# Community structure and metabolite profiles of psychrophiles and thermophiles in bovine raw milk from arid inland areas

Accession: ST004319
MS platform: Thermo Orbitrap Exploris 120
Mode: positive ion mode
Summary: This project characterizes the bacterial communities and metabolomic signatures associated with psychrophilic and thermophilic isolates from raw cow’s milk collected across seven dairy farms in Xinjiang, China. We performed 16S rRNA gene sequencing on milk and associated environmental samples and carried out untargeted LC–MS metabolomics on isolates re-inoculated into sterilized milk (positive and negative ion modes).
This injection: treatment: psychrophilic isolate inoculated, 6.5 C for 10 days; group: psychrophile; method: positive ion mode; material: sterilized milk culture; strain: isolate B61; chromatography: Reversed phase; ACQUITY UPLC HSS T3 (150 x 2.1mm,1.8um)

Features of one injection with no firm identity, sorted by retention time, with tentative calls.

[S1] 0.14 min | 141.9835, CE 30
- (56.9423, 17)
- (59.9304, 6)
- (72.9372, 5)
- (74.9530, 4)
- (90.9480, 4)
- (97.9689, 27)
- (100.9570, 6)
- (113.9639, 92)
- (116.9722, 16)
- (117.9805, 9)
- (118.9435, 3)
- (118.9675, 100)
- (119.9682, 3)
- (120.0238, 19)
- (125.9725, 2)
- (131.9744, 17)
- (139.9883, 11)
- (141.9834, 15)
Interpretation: Likely inorganic or metal-containing ion. The spectrum may be mixed.

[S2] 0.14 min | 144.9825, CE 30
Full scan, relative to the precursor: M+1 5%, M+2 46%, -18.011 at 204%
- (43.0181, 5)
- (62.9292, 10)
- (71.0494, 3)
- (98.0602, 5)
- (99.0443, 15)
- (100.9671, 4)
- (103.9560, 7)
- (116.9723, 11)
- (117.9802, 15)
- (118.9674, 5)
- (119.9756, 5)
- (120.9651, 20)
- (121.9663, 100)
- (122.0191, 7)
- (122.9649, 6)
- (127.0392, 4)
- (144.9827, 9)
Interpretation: Likely inorganic or metal-containing ion. A better scan would help confirm this.

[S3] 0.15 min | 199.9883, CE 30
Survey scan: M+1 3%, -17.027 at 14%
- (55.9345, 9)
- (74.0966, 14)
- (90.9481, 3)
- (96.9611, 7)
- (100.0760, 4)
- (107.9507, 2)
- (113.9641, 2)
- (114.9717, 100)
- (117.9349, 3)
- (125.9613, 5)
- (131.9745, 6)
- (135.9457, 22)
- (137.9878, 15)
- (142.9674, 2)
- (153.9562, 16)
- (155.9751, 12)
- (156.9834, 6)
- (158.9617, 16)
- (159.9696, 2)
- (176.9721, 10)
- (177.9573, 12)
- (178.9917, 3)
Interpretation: Likely inorganic or metal-containing ion.

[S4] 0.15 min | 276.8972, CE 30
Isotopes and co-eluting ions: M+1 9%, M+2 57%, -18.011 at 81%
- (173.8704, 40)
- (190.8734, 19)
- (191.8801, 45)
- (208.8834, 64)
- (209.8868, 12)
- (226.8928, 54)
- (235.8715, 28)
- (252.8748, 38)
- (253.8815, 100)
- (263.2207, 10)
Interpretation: Likely inorganic or metal-containing ion.

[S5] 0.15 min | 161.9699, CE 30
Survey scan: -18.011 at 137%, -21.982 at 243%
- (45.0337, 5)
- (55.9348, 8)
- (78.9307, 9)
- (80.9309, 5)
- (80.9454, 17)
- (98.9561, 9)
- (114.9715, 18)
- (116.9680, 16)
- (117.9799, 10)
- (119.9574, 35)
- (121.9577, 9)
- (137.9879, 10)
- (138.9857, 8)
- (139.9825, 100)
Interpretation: Likely inorganic or metal-containing ion.

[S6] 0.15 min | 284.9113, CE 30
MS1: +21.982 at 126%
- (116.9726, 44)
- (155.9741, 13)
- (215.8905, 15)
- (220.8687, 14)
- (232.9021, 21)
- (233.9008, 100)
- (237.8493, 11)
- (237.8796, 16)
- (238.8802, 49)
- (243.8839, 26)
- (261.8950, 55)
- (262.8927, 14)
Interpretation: Likely inorganic or metal-containing ion.

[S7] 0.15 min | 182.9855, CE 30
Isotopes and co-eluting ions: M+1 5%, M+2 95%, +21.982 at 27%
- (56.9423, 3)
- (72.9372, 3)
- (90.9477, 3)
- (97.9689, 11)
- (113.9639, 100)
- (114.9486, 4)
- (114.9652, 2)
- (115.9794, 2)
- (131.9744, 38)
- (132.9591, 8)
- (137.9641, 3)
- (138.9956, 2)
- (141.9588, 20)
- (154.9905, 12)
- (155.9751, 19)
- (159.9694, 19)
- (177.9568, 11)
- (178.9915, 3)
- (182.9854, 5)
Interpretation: Likely inorganic or metal-containing ion.

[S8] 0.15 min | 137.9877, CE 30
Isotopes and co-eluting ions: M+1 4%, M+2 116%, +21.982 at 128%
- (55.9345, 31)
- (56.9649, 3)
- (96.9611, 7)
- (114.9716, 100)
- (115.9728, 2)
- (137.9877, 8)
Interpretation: Likely inorganic or metal-containing ion.

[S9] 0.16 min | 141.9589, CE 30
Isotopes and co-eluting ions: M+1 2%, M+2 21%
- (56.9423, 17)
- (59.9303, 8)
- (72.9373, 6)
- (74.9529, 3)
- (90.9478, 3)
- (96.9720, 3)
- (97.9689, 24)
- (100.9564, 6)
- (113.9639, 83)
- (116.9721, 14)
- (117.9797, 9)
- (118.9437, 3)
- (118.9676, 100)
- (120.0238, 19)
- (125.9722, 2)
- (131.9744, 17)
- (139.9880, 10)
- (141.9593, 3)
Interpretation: Likely inorganic or metal-containing ion.

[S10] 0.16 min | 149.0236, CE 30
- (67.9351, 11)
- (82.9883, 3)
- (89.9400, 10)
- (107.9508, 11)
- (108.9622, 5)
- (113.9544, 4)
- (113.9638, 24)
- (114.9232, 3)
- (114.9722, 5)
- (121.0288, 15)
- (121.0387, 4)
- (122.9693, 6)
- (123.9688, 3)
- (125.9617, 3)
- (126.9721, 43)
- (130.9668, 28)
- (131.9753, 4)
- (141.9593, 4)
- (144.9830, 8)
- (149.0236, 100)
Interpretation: Ion formula C8H5O3+; adduct and structure open. Possibly formed in the source. The spectrum may be mixed.

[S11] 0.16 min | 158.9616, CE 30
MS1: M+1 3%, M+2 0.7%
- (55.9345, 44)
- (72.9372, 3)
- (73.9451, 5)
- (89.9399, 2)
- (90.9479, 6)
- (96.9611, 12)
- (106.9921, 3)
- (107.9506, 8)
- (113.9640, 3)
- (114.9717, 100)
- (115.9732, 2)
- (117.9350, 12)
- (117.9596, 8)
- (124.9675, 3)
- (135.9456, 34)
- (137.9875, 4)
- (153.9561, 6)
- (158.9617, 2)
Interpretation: Likely inorganic or metal-containing ion.

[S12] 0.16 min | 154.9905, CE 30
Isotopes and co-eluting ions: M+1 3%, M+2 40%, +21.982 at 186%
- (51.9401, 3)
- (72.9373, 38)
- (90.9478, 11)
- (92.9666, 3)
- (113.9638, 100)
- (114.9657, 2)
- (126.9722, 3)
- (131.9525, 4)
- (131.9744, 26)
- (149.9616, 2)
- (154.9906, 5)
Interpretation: Likely inorganic or metal-containing ion.

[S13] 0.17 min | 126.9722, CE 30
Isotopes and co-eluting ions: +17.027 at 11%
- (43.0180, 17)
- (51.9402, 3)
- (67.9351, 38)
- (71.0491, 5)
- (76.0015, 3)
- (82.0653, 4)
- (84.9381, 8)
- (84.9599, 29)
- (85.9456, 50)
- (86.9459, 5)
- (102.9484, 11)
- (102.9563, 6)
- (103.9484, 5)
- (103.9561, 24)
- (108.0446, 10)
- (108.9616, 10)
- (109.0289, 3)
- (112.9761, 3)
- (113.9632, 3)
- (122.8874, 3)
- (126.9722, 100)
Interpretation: Likely inorganic or metal-containing ion.

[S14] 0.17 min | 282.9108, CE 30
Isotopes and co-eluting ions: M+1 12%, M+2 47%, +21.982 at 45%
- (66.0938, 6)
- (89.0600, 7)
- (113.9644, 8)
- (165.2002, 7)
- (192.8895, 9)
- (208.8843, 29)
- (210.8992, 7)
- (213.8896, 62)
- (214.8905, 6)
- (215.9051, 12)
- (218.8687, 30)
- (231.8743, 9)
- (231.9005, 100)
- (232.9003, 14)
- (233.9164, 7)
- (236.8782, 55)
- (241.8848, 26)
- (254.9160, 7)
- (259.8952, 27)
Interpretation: Likely inorganic or metal-containing ion.

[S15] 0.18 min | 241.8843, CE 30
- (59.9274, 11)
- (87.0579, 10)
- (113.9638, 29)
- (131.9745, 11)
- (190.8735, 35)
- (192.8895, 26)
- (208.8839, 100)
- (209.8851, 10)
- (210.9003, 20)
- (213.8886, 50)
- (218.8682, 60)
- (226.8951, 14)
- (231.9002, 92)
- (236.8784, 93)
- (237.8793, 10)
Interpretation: Likely inorganic or metal-containing ion.

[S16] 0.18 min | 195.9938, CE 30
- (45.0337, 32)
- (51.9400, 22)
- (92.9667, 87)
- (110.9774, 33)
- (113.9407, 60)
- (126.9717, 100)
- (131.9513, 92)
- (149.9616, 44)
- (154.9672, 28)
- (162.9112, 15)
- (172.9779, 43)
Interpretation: Likely inorganic or metal-containing ion.

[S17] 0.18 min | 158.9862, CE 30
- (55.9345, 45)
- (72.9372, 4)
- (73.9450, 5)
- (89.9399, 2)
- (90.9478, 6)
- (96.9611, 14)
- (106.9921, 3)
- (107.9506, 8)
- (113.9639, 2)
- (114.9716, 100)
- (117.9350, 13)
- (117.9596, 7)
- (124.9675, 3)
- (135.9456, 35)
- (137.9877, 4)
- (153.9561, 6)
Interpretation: Reads as chromium adduct ion (CrC3H6N3Na+). The spectrum may be mixed.

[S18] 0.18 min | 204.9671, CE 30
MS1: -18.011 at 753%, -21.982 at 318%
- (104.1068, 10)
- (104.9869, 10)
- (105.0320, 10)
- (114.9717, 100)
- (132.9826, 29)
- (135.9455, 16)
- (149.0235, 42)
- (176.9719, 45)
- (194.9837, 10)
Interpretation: Likely inorganic or metal-containing ion.

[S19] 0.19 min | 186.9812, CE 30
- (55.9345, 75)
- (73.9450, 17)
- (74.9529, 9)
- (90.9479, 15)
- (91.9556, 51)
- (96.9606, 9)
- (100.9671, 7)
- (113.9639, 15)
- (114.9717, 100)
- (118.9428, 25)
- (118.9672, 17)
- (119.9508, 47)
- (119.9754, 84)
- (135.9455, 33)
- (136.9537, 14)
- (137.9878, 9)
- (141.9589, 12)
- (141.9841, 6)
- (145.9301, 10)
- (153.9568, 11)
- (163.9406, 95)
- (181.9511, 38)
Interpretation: Likely inorganic or metal-containing ion. The spectrum may be mixed.

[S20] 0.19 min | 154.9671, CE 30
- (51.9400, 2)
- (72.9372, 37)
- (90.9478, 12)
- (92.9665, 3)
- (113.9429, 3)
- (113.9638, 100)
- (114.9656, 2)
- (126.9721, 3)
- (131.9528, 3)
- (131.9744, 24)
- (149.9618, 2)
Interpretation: Likely inorganic or metal-containing ion. The spectrum may be mixed.

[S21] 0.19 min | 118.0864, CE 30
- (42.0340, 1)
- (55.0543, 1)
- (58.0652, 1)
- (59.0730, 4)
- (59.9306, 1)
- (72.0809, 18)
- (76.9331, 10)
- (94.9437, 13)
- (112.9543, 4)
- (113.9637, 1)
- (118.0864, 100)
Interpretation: Ion formula C5H12NO2+; adduct and structure open. The spectrum may be mixed.

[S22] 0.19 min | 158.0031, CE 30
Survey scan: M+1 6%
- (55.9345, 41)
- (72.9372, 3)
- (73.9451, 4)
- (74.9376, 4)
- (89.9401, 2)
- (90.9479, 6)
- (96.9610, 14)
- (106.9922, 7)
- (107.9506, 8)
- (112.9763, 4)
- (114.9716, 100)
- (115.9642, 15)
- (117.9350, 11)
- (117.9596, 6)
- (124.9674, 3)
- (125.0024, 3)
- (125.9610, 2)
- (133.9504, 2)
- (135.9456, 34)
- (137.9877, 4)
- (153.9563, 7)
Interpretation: Likely inorganic or metal-containing ion.
